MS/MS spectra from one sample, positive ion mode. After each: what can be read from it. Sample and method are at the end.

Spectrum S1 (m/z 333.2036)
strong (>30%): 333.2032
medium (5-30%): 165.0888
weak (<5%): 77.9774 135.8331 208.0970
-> Tentative composition C18H30NaO4+. RT 3.5 min.

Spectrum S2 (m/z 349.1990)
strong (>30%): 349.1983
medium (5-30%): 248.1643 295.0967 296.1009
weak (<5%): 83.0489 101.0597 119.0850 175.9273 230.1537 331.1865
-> Tentative composition C18H30NaO5+. This ion alone may not settle the call. RT 3.5 min.

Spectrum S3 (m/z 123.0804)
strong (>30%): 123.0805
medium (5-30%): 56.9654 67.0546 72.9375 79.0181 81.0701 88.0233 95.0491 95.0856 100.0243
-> Precursor loses CO to 95.0856, C2H4 to 95.0491, C2H2O to 81.0701. Fragments: 81.0701 C6H9+, 79.0181 C5H3O+. Ion C8H11O+, likely [M+H]+ of C8H10O; structure open. RT 3.6 min.

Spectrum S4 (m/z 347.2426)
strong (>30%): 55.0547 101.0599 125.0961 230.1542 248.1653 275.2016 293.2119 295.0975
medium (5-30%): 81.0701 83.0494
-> Precursor loses 3 H2O to 293.2119. Peaks explained: 293.2119 C18H29O3+, 101.0599 C5H9O2+. Tentative composition C18H35O6+. RT 3.6 min.

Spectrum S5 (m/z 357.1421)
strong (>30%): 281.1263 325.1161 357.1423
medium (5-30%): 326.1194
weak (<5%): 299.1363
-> Precursor loses CH4O to 325.1161. Fragment formulas: 325.1161 C16H18N2NaO4+, 299.1363 C15H20N2NaO3+, 281.1263 C15H18N2NaO2+. Ion C17H22N2NaO5+, likely [M+Na]+ of C17H22N2O5; structure open. Likely class: Carboxylic acids and derivatives. RT 3.6 min.

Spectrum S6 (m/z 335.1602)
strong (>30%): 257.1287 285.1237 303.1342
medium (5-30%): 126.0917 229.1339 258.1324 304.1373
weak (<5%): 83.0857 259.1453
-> Precursor loses CH4O to 303.1342. Tentative composition C17H23N2O5+. RT 3.6 min.

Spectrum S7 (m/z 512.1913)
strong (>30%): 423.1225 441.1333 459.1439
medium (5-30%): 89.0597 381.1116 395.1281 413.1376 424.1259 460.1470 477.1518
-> Tentative formulas, best first: C27H30NO9+ 0.84. Assuming C27H30NO9+: main product ions: 459.1439 C27H23O7+, 441.1333 C27H21O6+, 423.1225 C27H19O5+. RT 3.6 min.

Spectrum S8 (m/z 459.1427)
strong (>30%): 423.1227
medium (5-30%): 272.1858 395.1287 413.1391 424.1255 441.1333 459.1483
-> Precursor loses H2O to 441.1333, 2 H2O to 423.1227. Tentative composition C27H23O7+. This ion alone may not settle the call. RT 3.6 min.

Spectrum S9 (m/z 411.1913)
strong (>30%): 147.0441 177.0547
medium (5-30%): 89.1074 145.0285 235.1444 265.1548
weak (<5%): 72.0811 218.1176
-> Assigned ions: 265.1548 C14H21N2O3+, 235.1444 C13H19N2O2+, 177.0547 C10H9O3+, 147.0441 C9H7O2+, 145.0285 C9H5O2+, 89.1074 C4H13N2+. [M+H]+ of C23H26N2O5, probably COc1cc(C=CC(=O)NCCCCNC(=O)C=Cc2ccc(O)cc2)ccc1O. RT 3.6 min.
Candidates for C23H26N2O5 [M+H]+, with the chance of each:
- COc1cc(C=CC(=O)NCCCCNC(=O)C=Cc2ccc(O)cc2)ccc1O (72%)
- Coumaroyl feruloylputrescine, COc1cc(C=CC(=O)N(CCCCN)C(=O)C=Cc2ccc(O)cc2)ccc1O (4%)
- other (24%)

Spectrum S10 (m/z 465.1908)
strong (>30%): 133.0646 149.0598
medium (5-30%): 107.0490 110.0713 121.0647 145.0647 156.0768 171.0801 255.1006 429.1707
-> Precursor loses 2 H2O to 429.1707. Fragment formulas: 149.0598 C9H9O2+, 145.0647 C10H9O+, 133.0646 C9H9O+. Tentative composition C27H29O7+. RT 3.6 min.

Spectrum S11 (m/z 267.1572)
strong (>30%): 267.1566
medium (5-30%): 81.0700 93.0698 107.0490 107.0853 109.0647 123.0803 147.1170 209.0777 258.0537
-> Small ions: 147.1170 C11H15+, 123.0803 C8H11O+, 109.0647 C7H9O+, 107.0853 C8H11+, 107.0490 C7H7O+, 93.0698 C7H9+, 81.0700 C6H9+. RT 3.6 min.

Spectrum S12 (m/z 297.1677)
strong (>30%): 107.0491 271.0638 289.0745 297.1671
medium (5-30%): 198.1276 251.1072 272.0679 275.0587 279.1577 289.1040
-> Precursor loses H2O to 279.1577. Small ions: 107.0491 C7H7O+. RT 3.6 min.

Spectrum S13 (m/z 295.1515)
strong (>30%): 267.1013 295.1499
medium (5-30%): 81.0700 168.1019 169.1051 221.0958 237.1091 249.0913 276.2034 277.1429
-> Small ions: 81.0700 C6H9+. RT 3.6 min.

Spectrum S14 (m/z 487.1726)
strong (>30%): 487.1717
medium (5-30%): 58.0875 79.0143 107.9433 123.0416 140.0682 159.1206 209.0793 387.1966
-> Tentative composition C27H28NaO7+. This ion alone may not settle the call. RT 3.6 min.

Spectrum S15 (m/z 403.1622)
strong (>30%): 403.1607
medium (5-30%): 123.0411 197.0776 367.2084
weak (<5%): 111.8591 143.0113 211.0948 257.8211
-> Tentative composition C22H24N2NaO4+. This scan alone may not settle the call. RT 3.7 min.

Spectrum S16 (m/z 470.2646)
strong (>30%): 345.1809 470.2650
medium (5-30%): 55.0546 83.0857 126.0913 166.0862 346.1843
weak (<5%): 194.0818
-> Tentative composition C26H36N3O5+. May be an in-source fragment. RT 3.7 min.

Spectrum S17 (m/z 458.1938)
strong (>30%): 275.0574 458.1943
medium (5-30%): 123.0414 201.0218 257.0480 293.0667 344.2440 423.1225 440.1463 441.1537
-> No confident match or formula. RT 3.7 min.

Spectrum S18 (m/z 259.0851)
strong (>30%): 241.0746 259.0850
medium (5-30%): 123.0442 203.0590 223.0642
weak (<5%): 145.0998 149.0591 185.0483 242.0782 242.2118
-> Reads as metal adduct ion. RT 3.7 min.

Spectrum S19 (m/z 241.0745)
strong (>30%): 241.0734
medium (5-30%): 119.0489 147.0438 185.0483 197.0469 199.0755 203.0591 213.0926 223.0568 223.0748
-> Likely calcium adduct ion: CaC7H20NO3Cl+. RT 3.7 min.

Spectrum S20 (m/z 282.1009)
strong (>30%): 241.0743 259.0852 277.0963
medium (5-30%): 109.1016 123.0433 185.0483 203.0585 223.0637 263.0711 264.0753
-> Reads as metal adduct ion. RT 3.7 min.

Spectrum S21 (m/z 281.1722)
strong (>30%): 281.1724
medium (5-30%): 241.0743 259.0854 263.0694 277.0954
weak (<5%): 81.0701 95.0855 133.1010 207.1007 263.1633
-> Small ions: 95.0855 C7H11+, 81.0701 C6H9+. RT 3.7 min.

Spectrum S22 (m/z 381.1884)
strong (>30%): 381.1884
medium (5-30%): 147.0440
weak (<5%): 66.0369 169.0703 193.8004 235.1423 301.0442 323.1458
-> Tentative composition C18H30NaO7+. This scan alone may not settle the call. RT 3.7 min.

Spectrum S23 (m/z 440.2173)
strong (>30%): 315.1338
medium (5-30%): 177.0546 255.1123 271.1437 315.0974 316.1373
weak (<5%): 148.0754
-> Tentative composition C24H30N3O5+. This scan alone may not settle the call. RT 3.7 min.

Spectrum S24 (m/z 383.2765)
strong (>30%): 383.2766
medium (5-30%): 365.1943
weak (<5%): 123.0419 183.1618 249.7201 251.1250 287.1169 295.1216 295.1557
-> Tentative composition C20H40NaO5+. This scan alone may not settle the call. RT 3.8 min.

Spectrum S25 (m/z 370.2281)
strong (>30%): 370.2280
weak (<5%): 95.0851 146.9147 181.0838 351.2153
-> Tentative composition C18H34NaO6+. What was isolated is the M+1 isotope of that ion. RT 3.8 min.

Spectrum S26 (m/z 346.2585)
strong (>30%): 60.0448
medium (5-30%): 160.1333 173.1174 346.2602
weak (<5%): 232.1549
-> Tentative composition C18H36NO5+. This scan alone may not settle the call. RT 3.8 min.

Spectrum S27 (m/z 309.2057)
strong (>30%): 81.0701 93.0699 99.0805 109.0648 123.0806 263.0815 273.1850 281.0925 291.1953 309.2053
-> Precursor loses H2O to 291.1953, 2 H2O to 273.1850. Fragment formulas: 291.1953 C18H27O3+, 273.1850 C18H25O2+, 123.0806 C8H11O+, 109.0648 C7H9O+, 93.0699 C7H9+, 81.0701 C6H9+. The ion is C18H29O4+. RT 3.8 min.

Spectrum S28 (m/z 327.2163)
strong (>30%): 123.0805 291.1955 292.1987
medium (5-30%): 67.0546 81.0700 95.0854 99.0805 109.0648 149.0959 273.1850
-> Precursor loses 2 H2O to 291.1955, 3 H2O to 273.1850. Assigned ions: 291.1955 C18H27O3+, 273.1850 C18H25O2+, 123.0805 C8H11O+. Ion C18H31O5+, likely [M+H]+ of C18H30O5; structure open. RT 3.8 min.

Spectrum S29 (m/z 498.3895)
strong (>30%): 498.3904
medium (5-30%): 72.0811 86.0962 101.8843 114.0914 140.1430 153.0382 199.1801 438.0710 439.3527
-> Tentative composition C27H52N3O5+. This scan alone may not settle the call. RT 3.8 min.

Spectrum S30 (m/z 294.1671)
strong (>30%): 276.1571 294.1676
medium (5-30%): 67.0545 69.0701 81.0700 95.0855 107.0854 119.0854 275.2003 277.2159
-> Precursor loses H2O to 276.1571. Small ions: 107.0854 C8H11+, 95.0855 C7H11+, 81.0700 C6H9+, 69.0701 C5H9+, 67.0545 C5H7+. RT 3.8 min.

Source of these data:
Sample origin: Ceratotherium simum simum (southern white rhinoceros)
MS platform: Q Exactive
Run details: health: healthy; method: C18 reverse phase, positive ESI, Q Exactive; sex: female; material: feces; setting: zoo; extract: methanol-water (1:1); latitude and longitude as deposited: 32.88 N, 117.23 W
Title: SD Zoo - Rhino fecal samples 2019
Repository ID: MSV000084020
